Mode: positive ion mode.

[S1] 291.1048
strong (>30%): 219.0477 [C6H12NaO7+ (C4H8O lost)] 291.1047 [C10H20NaO8+ precursor]
medium (5-30%): 129.0546 [C6H9O3+]
weak (<5%): 83.0493 85.0285 [C4H5O2+] 97.0285 111.0441 [C6H7O2+] 127.0389 [C6H7O3+] 145.0494 200.9847
Call: Tentative composition C10H20NaO8+. Elutes at 1.1 min.

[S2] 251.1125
strong (>30%): 115.0389 [C5H7O3+] 133.0495 [C5H9O4+]
medium (5-30%): 85.0285 [C4H5O2+] 87.0441 [C4H7O2+] 97.0284 [C5H5O2+] 103.0389 [C4H7O3+] 125.0233 [C6H5O3+] 179.0549 [C6H11O6+ (C4H8O lost)]
weak (<5%): 113.0233
Call: C10H19O7+; most likely C10H18O7 as [M+H]+. No structure assigned. Elutes at 1.1 min.

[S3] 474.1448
strong (>30%): 101.0597 [C5H9O2+] 129.0183 [C5H5O4+] 157.0133 [C6H5O5+] 159.0651 [C7H11O4+] 169.0495 [C8H9O4+] 229.0706 [C10H13O6+] 403.0873 [C16H19O12+ (H9NO3 lost)] 421.0976 [C16H21O13+ (2 H2O + NH3 lost)]
medium (5-30%): 83.0129 [C4H3O2+] 85.0286 [C4H5O2+] 97.0285 [C5H5O2+] 101.0234 [C4H5O3+] 111.0077 [C5H3O3+] 113.0234 [C5H5O3+] 127.0390 [C6H7O3+] 139.0025 143.0705 [C7H11O3+] 145.0499 [C6H9O4+] 175.0237 [C6H7O6+] 183.0651 [C9H11O4+] 199.0595 [C9H11O5+] 201.0757 [C9H13O5+] 211.0238 [C9H7O6+] 211.0603 [C10H11O5+] 229.0365 233.0282 [C8H9O8+] 247.0811 [C10H15O7+] 257.0294 [C10H9O8+] 285.0243 313.0186 331.0291 357.0820 [C15H17O10+] 367.0644 373.0773 [C15H17O11+] 385.0770 [C16H17O11+ (H11NO4 lost)] 439.1070 [C16H23O14+ (H2O + NH3 lost)]
Call: C16H28NO15+; most likely C16H24O15 as [M+NH4]+. No structure assigned. Elutes at 1.1 min.

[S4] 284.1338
strong (>30%): 159.0652 [C7H11O4+] 231.0866 [C10H15O6+ (2 H2O + NH3 lost)] 249.0968 [C10H17O7+ (H2O + NH3 lost)]
medium (5-30%): 85.0285 [C4H5O2+] 87.0078 [C3H3O3+] 101.0597 [C5H9O2+] 105.0182 [C3H5O4+] 141.0547 [C7H9O3+] 152.0568 159.0292 177.0394 238.1185 266.1137
weak (<5%): 95.0492 97.0283 [C5H5O2+] 103.0390 [C4H7O3+] 113.0234 131.0337 141.0181 164.0821 210.0872 213.0758 220.1085
Call: Tentative composition C10H22NO8+. Elutes at 1.1 min.

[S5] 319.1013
strong (>30%): 319.0995 [C11H20NaO9+ precursor]
medium (5-30%): 84.0446 85.0286 [C4H5O2+] 102.0550 130.0498 148.0603 157.0132 [C6H5O5+] 197.0059 214.0705 215.0162 [C6H8NaO7+] 229.0322 [C7H10NaO7+ (C4H10O2 lost)] 287.0735 [C10H16NaO8+ (CH4O lost)]
weak (<5%): 81.0336 [C5H5O+] 97.0284 [C5H5O2+] 99.0438 [C5H7O2+] 109.0279 [C6H5O2+] 113.0597 [C6H9O2+] 126.9999 127.0388 [C6H7O3+] 139.0028 157.0482 158.1178 167.0313 [C6H8NaO4+] 168.0657 172.0598 187.0577 [C6H12NaO5+] 191.0295 196.0603 199.0575 [C7H12NaO5+] 203.0526 [C6H12NaO6+] 211.0212 247.0428 [C7H12NaO8+ (C4H8O lost)] 255.0492 283.0441 301.0531 301.0868
Call: C11H20NaO9+; most likely C11H20O9 as [M+Na]+. No structure assigned. A better scan would help confirm this. Elutes at 1.1 min.

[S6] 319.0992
strong (>30%): 319.0997 [C11H20NaO9+ precursor]
medium (5-30%): 84.0445 102.0550 130.0499 148.0602 157.0132 [C6H5O5+] 197.0055 214.0711 215.0163 [C6H8NaO7+] 229.0322 [C7H10NaO7+ (C4H10O2 lost)] 287.0735 [C10H16NaO8+ (CH4O lost)] 301.0573
weak (<5%): 83.0491 85.0287 [C4H5O2+] 95.0488 97.0286 [C5H5O2+] 99.0442 [C5H7O2+] 109.0276 [C6H5O2+] 113.0593 126.9999 [C3H4NaO4+] 127.0388 [C6H7O3+] 158.1174 168.0653 172.0603 185.0415 [C6H10NaO5+] 187.0572 [C6H12NaO5+] 196.0601 199.0220 199.0576 [C7H12NaO5+] 201.0363 203.0521 [C6H12NaO6+] 211.0213 247.0415 [C7H12NaO8+ (C4H8O lost)] 273.1078 283.0458 301.0883 [C11H18NaO8+ (H2O lost)]
Call: C11H20NaO9+; most likely C11H20O9 as [M+Na]+. No structure assigned. A better scan would help confirm this. Elutes at 1.2 min.

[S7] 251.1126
strong (>30%): 115.0390 [C5H7O3+] 133.0495 [C5H9O4+]
medium (5-30%): 85.0285 [C4H5O2+] 87.0442 [C4H7O2+] 97.0285 [C5H5O2+] 103.0390 [C4H7O3+] 125.0233 [C6H5O3+] 179.0551 [C6H11O6+ (C4H8O lost)]
weak (<5%): 110.0713 113.0235
Call: C10H19O7+; most likely C10H18O7 as [M+H]+. No structure assigned. Elutes at 1.2 min.

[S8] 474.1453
strong (>30%): 157.0133 [C6H5O5+] 229.0708 [C10H13O6+] 403.0876 [C16H19O12+ (H9NO3 lost)] 421.0976 [C16H21O13+ (2 H2O + NH3 lost)]
medium (5-30%): 83.0128 [C4H3O2+] 85.0285 [C4H5O2+] 97.0284 [C5H5O2+] 101.0235 [C4H5O3+] 101.0597 [C5H9O2+] 111.0075 [C5H3O3+] 113.0233 [C5H5O3+] 115.0026 [C4H3O4+] 129.0183 [C5H5O4+] 139.0029 143.0703 [C7H11O3+] 145.0501 [C6H9O4+] 155.0339 [C7H7O4+] 159.0652 [C7H11O4+] 169.0497 [C8H9O4+] 175.0236 [C6H7O6+] 183.0656 [C9H11O4+] 199.0597 [C9H11O5+] 211.0604 [C10H11O5+] 229.0368 233.0284 [C8H9O8+] 247.0813 [C10H15O7+] 257.0281 [C10H9O8+] 285.0240 313.0190 331.0295 357.0823 [C15H17O10+] 367.0678 373.0763 [C15H17O11+] 385.0768 [C16H17O11+ (H11NO4 lost)] 439.1065 [C16H23O14+ (H2O + NH3 lost)]
weak (<5%): 183.0288 [C8H7O5+]
Call: C16H28NO15+; most likely C16H24O15 as [M+NH4]+. No structure assigned. Elutes at 1.2 min.

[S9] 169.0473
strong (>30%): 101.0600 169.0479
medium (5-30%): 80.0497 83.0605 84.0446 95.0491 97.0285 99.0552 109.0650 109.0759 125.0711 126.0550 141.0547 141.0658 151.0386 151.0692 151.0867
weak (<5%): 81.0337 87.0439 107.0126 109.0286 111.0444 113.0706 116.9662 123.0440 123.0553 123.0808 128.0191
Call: C6H10NaO4+; most likely C6H10O4 as [M+Na]+. No structure assigned. Elutes at 1.2 min.

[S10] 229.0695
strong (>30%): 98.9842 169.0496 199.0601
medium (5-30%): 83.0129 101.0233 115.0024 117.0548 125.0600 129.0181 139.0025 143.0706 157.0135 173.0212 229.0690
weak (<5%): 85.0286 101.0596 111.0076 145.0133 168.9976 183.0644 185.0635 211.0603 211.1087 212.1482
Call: Losses from the precursor: CH2O to 199.0601, C2H4O2 to 169.0496. Small ions: 143.0706 C7H11O3+, 125.0600 C7H9O2+, 117.0548 C5H9O3+, 115.0024 C4H3O4+, 101.0233 C4H5O3+, 83.0129 C4H3O2+. Formula: undetermined. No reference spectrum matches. Elutes at 1.2 min.

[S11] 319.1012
strong (>30%): 319.0996 [C11H20NaO9+ precursor]
medium (5-30%): 84.0444 102.0551 130.0499 148.0606 157.0132 [C6H5O5+] 197.0058 214.0713 215.0164 [C6H8NaO7+] 229.0321 [C7H10NaO7+ (C4H10O2 lost)] 287.0737 [C10H16NaO8+ (CH4O lost)]
weak (<5%): 81.0337 [C5H5O+] 83.0494 85.0285 [C4H5O2+] 97.0285 [C5H5O2+] 99.0440 [C5H7O2+] 109.0272 127.0000 [C3H4NaO4+] 127.0383 [C6H7O3+] 139.0029 139.0385 141.0162 [C4H6NaO4+] 158.1176 168.0663 172.0604 181.0112 187.0577 [C6H12NaO5+] 199.0230 199.0575 [C7H12NaO5+] 203.0519 [C6H12NaO6+] 211.0215 247.0421 [C7H12NaO8+ (C4H8O lost)] 259.0945 283.0452 287.0441 301.0567
Call: C11H20NaO9+; most likely C11H20O9 as [M+Na]+. No structure assigned. A better scan would help confirm this. Elutes at 1.3 min.

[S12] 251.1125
strong (>30%): 115.0389 [C5H7O3+] 133.0495 [C5H9O4+]
medium (5-30%): 85.0285 [C4H5O2+] 87.0441 [C4H7O2+] 97.0284 [C5H5O2+] 103.0389 [C4H7O3+] 125.0232 [C6H5O3+] 179.0550 [C6H11O6+ (C4H8O lost)]
weak (<5%): 110.0713 113.0232
Call: C10H19O7+; most likely C10H18O7 as [M+H]+. No structure assigned. Elutes at 1.3 min.

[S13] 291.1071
strong (>30%): 85.0285 [C4H5O2+] 129.0546 [C6H9O3+] 291.1053 [C10H20NaO8+ precursor]
medium (5-30%): 83.0493 [C5H7O+] 97.0284 [C5H5O2+] 99.0442 [C5H7O2+] 111.0441 [C6H7O2+] 127.0389 [C6H7O3+] 145.0496 [C6H9O4+] 219.0479 [C6H12NaO7+ (C4H8O lost)]
weak (<5%): 81.0337 [C5H5O+] 84.0445 87.0441 101.0234 101.0597 109.0285 [C6H5O2+] 144.1020 196.0970 245.0850
Call: Tentative composition C10H20NaO8+. Elutes at 1.3 min.

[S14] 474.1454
strong (>30%): 101.0598 [C5H9O2+] 129.0181 [C5H5O4+] 157.0132 [C6H5O5+] 159.0652 [C7H11O4+] 169.0494 [C8H9O4+] 229.0706 [C10H13O6+] 403.0867 [C16H19O12+ (H9NO3 lost)] 421.0974 [C16H21O13+ (2 H2O + NH3 lost)]
medium (5-30%): 83.0131 [C4H3O2+] 85.0285 [C4H5O2+] 101.0233 [C4H5O3+] 111.0077 [C5H3O3+] 113.0231 [C5H5O3+] 115.0027 [C4H3O4+] 139.0028 143.0706 [C7H11O3+] 145.0495 [C6H9O4+] 155.0337 [C7H7O4+] 175.0236 [C6H7O6+] 183.0649 [C9H11O4+] 199.0597 [C9H11O5+] 211.0245 [C9H7O6+] 211.0598 [C10H11O5+] 233.0294 [C8H9O8+] 247.0814 [C10H15O7+] 257.0295 [C10H9O8+] 259.0460 [C10H11O8+] 285.0236 303.0352 313.0198 331.0284 349.0404 357.0831 [C15H17O10+] 367.0659 385.0767 [C16H17O11+ (H11NO4 lost)] 439.1095 [C16H23O14+ (H2O + NH3 lost)]
Call: C16H28NO15+; most likely C16H24O15 as [M+NH4]+. No structure assigned. Elutes at 1.3 min.

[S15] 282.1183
strong (>30%): 169.0496 [C8H9O4+] 199.0601 [C9H11O5+ (CH9NO3 lost)] 229.0708 [C10H13O6+ (2 H2O + NH3 lost)]
medium (5-30%): 85.0285 [C4H5O2+] 101.0597 [C5H9O2+] 113.0234 [C5H5O3+] 117.0547 [C5H9O3+] 129.0182 [C5H5O4+] 139.0025 143.0705 [C7H11O3+] 157.0133 159.0653 [C7H11O4+] 175.0234 183.0652 [C9H11O4+ (CH9NO4 lost)] 211.0592 [C10H11O5+ (H9NO3 lost)] 247.0815 [C10H15O7+ (H2O + NH3 lost)]
weak (<5%): 83.0129 87.0078 101.0233 [C4H5O3+] 111.0075 115.0027 127.0389 141.0546 145.0496 147.0287 201.0762 [C9H13O5+ (CH7NO3 lost)]
Call: Tentative composition C10H20NO8+. Another ion of the same compound would help confirm this. Elutes at 1.3 min.

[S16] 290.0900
strong (>30%): 84.0445 [C4H6NO+] 138.0549 [C7H8NO2+] 184.0606 [C8H10NO4+] 212.0914 [C10H14NO4+ (CH2O4 lost)] 244.0816 [C10H14NO6+ (CH2O2 lost)] 244.1180 290.0878 [C11H16NO8+ precursor]
medium (5-30%): 97.0285 [C5H5O2+] 98.0600 [C5H8NO+] 102.0550 [C4H8NO2+] 111.0441 [C6H7O2+] 112.0870 126.0550 [C6H8NO2+] 128.0707 [C6H10NO2+] 130.0501 [C5H8NO3+] 144.0658 [C6H10NO3+] 145.0495 [C6H9O4+] 154.0499 [C7H8NO3+] 156.0653 [C7H10NO3+] 166.0498 [C8H8NO3+] 166.0864 [C9H12NO2+] 168.0659 [C8H10NO3+] 170.0816 [C8H12NO3+] 182.0452 [C8H8NO4+] 194.0814 [C10H12NO3+ (CH4O5 lost)] 198.0758 [C9H12NO4+ (C2H4O4 lost)] 212.0561 [C9H10NO5+ (C2H6O3 lost)] 216.0865 [C9H14NO5+ (C2H2O3 lost)] 218.0659 [C8H12NO6+ (C3H4O2 lost)] 226.0721 [C10H12NO5+ (CH2O2 + H2O lost)] 226.1075 228.0864 [C10H14NO5+ (CH2O3 lost)] 230.0656 [C9H12NO6+ (C2H4O2 lost)] 240.0866 246.0602 [C9H12NO7+ (C2H4O lost)] 272.1129
Call: Tentative composition C11H16NO8+. Elutes at 1.3 min.

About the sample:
Species: Serratia plymuthica
Acquired on: Q-Exactive
Preparation in this study: Extracts from PDA agar plates; untargeted LC-MS/MS on a Q-Exactive.
Study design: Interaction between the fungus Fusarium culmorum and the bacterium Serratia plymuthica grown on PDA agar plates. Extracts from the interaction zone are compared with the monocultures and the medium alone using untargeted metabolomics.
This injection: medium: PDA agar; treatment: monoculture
Title: Fusarium - Serratia Interaction
Tags: Fusarium, Serratia, Microbial Interaction, Non-targted Metabolomics
